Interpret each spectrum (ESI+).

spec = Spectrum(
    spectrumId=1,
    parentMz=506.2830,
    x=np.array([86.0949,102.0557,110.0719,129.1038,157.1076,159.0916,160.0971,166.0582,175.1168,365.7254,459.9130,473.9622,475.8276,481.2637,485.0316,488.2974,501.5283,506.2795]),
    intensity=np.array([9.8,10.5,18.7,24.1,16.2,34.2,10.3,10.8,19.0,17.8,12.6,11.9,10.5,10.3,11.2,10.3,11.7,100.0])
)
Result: Fragments with one fitting formula: 129.1038 C6H13N2O+, 102.0557 C4H8NO2+, 86.0949 C5H12N+. RT 2.4 min.

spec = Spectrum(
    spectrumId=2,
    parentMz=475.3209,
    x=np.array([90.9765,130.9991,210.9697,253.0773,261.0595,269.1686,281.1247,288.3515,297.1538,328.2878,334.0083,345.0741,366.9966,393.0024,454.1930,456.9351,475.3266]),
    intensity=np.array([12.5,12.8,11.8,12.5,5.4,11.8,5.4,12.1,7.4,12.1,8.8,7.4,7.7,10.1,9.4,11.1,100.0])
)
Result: Best ion formula, uncertain: C24H44N4NaO4+. This ion alone may not settle the call. RT 2.7 min.

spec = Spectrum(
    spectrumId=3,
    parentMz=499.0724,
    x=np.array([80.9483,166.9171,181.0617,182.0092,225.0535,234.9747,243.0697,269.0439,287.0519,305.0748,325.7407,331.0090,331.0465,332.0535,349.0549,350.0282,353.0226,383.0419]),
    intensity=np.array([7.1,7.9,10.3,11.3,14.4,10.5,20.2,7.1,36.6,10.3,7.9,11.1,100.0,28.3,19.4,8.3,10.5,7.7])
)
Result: Ranked ion formulas (unconfirmed): C14H20N4O14P+ (score 0.12, explains 89%). RT 0.4 min.

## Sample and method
Organism or sample type: Homo sapiens
Mass spectrometer: maXis
Preparation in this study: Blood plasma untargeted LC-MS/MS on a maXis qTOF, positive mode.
Method: LC-MS/MS positive mode maXis
Material: blood plasma
Clinical group: after antibiotics
Time: 000 min after dosing
Treatment: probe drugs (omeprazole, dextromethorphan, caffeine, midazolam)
Title: INN - Drug Metabolism Blood
